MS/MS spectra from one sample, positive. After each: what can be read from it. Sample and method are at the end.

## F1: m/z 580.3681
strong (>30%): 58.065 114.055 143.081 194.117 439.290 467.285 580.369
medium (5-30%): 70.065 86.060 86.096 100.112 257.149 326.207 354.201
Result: Tentatively CCC(C)C1NC(=O)C2CCCN2C(=O)C(C(C)C)OC(=O)CCNC(=O)C(C)N(C)C(=O)C(C(C)C)N(C)C1=O or a related isomer (C29H49N5O7, [M+H]+). Likely class: Peptidomimetics. (p = 0.51). Eluted at 5.5 min.
Assigned peaks: 58.065: C3H8N+ | 70.065: C4H8N+ | 86.060: C4H8NO+ | 86.096: C5H12N+ | 100.112: C6H14N+ | 114.055: C5H8NO2+ | 143.081: C6H11N2O2+ | 194.117: C11H16NO2+ | 257.149: C12H21N2O4+ | 326.207: C16H28N3O4+ | 354.201: C17H28N3O5+ | 439.290: C22H39N4O5+ (C7H11NO2 lost) | 467.285: C23H39N4O6+ (C6H11NO lost) | 580.369: C29H50N5O7+ (precursor)

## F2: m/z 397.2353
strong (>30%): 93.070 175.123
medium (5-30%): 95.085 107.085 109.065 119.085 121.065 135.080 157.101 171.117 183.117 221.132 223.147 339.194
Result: Ion formula probably C25H33O4+. This scan alone may not settle the call. (p = 0.83). Eluted at 5.5 min.
Assigned peaks: 93.070: C7H9+ | 95.085: C7H11+ | 107.085: C8H11+ | 109.065: C7H9O+ | 119.085: C9H11+ | 121.065: C8H9O+ | 135.080: C9H11O+ | 157.101: C12H13+ | 171.117: C13H15+ | 183.117: C14H15+ | 221.132: C17H17+ (C8H16O4 lost) | 223.147: C17H19+ (C8H14O4 lost) | 339.194: C22H27O3+ (C3H6O lost)

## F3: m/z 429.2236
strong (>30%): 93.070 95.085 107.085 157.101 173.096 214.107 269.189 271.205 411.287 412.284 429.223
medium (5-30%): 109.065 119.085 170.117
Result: C23H34NaO6+; most likely C23H34O6 as [M+Na]+. No structure assigned. This scan alone may not settle the call. (p = 0.91). Eluted at 5.5 min.
Assigned peaks: 93.070: C7H9+ | 95.085: C7H11+ | 107.085: C8H11+ | 109.065: C7H9O+ | 119.085: C9H11+ | 157.101: C12H13+ | 173.096: C12H13O+ | 269.189: C19H25O+ (C4H9NaO5 lost) | 271.205: C19H27O+ (C4H7NaO5 lost) | 429.223: C23H34NaO6+ (precursor)

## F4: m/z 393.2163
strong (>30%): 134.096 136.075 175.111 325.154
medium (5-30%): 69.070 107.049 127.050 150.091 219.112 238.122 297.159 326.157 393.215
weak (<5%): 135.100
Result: [M+H]+ of C24H28N2O3; probably Alternarizine A, CC(C)=CCOc1ccc(CC2NC(=O)C(Cc3ccccc3)N(C)C2=O)cc1 or a near isomer. Likely class: Carboxylic acids and derivatives. (p = 0.72). Eluted at 5.5 min.
Assigned peaks: 69.070: C5H9+ | 107.049: C7H7O+ | 127.050: C5H7N2O2+ | 134.096: C9H12N+ | 136.075: C8H10NO+ | 150.091: C9H12NO+ | 175.111: C12H15O+ | 219.112: C12H15N2O2+ (C12H14O lost) | 238.122: C16H16NO+ (C8H13NO2 lost) | 297.159: C18H21N2O2+ (C6H8O lost) | 325.154: C19H21N2O3+ (C5H8 lost) | 393.215: C24H29N2O3+ (precursor)
Ranked candidates for C24H28N2O3 [M+H]+: Alternarizine A, CC(C)=CCOc1ccc(CC2NC(=O)C(Cc3ccccc3)N(C)C2=O)cc1 72% | not listed 28%

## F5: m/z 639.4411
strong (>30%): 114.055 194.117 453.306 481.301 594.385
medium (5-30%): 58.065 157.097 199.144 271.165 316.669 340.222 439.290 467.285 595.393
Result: Ion formula probably C32H59N6O7+. (p = 0.63). Eluted at 5.5 min.
Assigned peaks: 58.065: C3H8N+ | 114.055: C5H8NO2+ | 157.097: C7H13N2O2+ | 194.117: C11H16NO2+ | 199.144: C10H19N2O2+ | 271.165: C13H23N2O4+ | 340.222: C17H30N3O4+ | 439.290: C22H39N4O5+ | 453.306: C23H41N4O5+ (C9H18N2O2 lost) | 467.285: C23H39N4O6+ (C9H20N2O lost) | 481.301: C24H41N4O6+ (C8H18N2O lost) | 594.385: C30H52N5O7+ (C2H7N lost) | 595.393: C30H53N5O7+•

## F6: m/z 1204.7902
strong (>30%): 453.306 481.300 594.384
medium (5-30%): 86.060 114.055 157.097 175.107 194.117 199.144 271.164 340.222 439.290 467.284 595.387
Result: C60H106N11O14+; most likely C30H51N5O7 as [2M+NH4]+. No structure assigned. This ion alone may not settle the call. (p = 0.74). Eluted at 5.5 min.
Assigned peaks: 86.060: C4H8NO+ | 114.055: C5H8NO2+ | 157.097: C7H13N2O2+ | 175.107: C7H15N2O3+ | 194.117: C11H16NO2+ | 199.144: C10H19N2O2+ | 271.164: C13H23N2O4+ | 340.222: C17H30N3O4+

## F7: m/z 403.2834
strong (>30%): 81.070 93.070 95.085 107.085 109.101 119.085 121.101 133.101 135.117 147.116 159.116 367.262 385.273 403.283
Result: [M+H]+ of C25H38O4; best candidate, uncertain: terpestacin, CC1=CCC2(C)C(=O)C(O)=C(C(C)CO)C2CC=C(C)C(O)CCC(C)=CCC1. (p = 0.51). Eluted at 5.5 min.
Assigned peaks: 81.070: C6H9+ | 93.070: C7H9+ | 95.085: C7H11+ | 107.085: C8H11+ | 109.101: C8H13+ | 119.085: C9H11+ | 121.101: C9H13+ | 133.101: C10H13+ | 135.117: C10H15+ | 147.116: C11H15+ | 159.116: C12H15+ | 367.262: C25H35O2+ (2 H2O lost) | 385.273: C25H37O3+ (H2O lost) | 403.283: C25H39O4+ (precursor)
Ranked candidates for C25H38O4 [M+H]+: terpestacin, CC1=CCC2(C)C(=O)C(O)=C(C(C)CO)C2CC=C(C)C(O)CCC(C)=CCC1 51% | not listed 49%

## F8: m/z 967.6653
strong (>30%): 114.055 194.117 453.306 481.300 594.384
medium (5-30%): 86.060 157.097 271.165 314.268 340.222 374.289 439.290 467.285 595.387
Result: Low-mass fragments fit 157.097 C7H13N2O2+, 114.055 C5H8NO2+, 86.060 C4H8NO+. Eluted at 5.6 min.

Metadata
Species: Alternaria
MS platform: Q Exactive
Study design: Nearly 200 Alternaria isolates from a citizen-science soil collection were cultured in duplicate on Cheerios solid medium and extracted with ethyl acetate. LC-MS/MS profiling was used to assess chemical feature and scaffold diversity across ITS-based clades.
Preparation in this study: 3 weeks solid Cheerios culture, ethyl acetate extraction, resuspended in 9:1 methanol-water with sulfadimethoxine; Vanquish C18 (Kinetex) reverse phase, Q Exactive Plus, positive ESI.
Time: 3 weeks
Material: fungal culture extract
Method: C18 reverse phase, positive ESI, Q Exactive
Extract: ethyl acetate
Data set: Chemical and Genetic Fungal Diversity
Keywords: LCMS, ALTERNARIA
